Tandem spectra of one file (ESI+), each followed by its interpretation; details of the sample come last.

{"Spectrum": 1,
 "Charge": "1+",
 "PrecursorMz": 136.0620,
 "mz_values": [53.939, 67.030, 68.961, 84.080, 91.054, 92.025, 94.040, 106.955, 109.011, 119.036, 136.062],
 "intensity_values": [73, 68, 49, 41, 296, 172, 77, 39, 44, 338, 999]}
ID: Composition C5H6N5+; not identified further. Class: Imidazopyrimidines. A better scan would help confirm this. Retention 303 s.
Peak assignments: 67.030 = C3H3N2+; 92.025 = C4H2N3+; 94.040 = C4H4N3+; 119.036 = C5H3N4+; 136.062 = C5H6N5+ precursor

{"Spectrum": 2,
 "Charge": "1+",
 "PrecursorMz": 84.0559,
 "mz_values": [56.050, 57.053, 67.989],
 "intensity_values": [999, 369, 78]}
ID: Likely formula C3H5N3 ([M+H]+, ion C3H6N3+). Retention 304 s.

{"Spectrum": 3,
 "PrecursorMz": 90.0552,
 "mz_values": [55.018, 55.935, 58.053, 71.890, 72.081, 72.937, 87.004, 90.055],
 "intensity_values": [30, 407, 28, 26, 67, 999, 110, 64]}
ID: Best ion formula, uncertain: C3H8NO2+. Some main peaks are unassigned, so the spectrum may be mixed. Retention 305 s.

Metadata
Acquired on: Orbitrap Fusion Lumos
Preparation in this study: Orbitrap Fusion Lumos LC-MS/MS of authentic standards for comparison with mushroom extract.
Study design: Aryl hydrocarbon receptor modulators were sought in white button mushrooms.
Run type: standard
Material: 2,2-dithiobis(benzothiazole)
Dataset: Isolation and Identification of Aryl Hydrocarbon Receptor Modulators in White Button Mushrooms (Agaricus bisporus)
